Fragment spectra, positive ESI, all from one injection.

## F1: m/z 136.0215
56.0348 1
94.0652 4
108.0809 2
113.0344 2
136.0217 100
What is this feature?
Tentative composition C7H6NS+. Retention time: 5.7 min.

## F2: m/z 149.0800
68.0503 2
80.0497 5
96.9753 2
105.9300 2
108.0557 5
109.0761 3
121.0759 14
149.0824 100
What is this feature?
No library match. No confident formula. Retention time: 5.7 min.

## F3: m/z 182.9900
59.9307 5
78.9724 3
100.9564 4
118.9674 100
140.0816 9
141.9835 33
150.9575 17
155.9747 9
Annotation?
Reads as inorganic or metal-containing ion. Confidence 0.80. Retention time: 5.8 min.

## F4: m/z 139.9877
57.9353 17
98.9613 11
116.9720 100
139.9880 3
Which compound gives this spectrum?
Probably not a sample metabolite as such: nickel adduct ion, NiC4H6N2+. Confidence 0.60. Retention time: 5.8 min.

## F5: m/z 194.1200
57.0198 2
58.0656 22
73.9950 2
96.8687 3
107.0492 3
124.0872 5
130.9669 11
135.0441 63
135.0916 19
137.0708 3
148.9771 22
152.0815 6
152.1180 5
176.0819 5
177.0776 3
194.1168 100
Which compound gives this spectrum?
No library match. No confident formula. Retention time: 5.8 min.

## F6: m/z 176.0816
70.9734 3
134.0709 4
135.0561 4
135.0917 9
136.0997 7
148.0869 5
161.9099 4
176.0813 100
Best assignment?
The ion is C9H10N3O+. Retention time: 5.8 min.

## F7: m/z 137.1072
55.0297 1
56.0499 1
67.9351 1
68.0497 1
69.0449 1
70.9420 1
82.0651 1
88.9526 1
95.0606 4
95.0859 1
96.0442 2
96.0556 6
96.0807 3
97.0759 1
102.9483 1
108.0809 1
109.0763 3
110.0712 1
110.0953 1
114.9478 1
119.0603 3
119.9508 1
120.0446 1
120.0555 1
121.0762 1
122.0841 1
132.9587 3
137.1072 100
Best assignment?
The ion is C8H13N2+. Retention time: 5.8 min.

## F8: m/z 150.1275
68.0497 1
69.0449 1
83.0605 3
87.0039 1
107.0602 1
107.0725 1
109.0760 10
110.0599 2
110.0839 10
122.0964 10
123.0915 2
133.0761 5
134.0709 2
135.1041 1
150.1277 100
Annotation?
Assigned ions: 122.0964 C8H12N+, 68.0497 C4H6N+. The ion is C10H16N+. Retention time: 5.8 min.

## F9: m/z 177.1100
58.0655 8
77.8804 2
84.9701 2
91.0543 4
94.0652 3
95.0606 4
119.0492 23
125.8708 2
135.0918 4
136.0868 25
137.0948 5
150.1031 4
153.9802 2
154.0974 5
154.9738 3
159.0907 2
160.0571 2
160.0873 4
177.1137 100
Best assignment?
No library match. No confident formula. Retention time: 5.8 min.

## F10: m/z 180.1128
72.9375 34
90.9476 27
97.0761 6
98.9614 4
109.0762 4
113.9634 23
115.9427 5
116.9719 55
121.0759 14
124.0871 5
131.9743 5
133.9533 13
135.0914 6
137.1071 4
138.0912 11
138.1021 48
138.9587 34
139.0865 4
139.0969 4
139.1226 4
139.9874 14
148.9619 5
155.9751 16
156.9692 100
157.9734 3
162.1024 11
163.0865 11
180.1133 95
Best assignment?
Tentative composition C9H14N3O+. The call may need more than this one scan. Retention time: 5.8 min.

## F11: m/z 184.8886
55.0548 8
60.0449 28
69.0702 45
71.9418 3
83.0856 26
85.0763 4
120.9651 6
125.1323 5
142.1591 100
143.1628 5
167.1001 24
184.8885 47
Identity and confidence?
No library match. No confident formula. Retention time: 5.8 min.

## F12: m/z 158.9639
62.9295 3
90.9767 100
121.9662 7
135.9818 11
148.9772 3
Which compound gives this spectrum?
Reads as inorganic or metal-containing ion. Confidence 0.80. Retention time: 5.8 min.

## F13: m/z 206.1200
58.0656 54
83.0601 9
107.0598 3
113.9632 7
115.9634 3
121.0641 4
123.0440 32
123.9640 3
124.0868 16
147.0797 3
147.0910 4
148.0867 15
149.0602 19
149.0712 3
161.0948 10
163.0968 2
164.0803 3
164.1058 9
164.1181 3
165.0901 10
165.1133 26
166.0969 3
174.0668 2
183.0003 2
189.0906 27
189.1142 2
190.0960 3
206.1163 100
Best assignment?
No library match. No confident formula. Retention time: 5.8 min.

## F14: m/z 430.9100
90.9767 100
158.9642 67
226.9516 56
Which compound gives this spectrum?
Reads as inorganic or metal-containing ion. Confidence 0.80. Retention time: 5.8 min.

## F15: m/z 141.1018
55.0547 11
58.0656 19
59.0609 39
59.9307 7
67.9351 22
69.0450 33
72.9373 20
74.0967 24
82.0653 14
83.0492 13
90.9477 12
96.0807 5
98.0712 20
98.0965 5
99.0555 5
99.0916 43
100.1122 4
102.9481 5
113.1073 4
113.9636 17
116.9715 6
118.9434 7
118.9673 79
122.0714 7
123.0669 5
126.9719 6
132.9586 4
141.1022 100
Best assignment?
Likely formula C7H12N2O ([M+H]+, ion C7H13N2O+). Confidence 0.86. Retention time: 5.9 min.

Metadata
MS platform: Q Exactive
Sample: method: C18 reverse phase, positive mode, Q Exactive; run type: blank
Project: ONR Primary - Stool
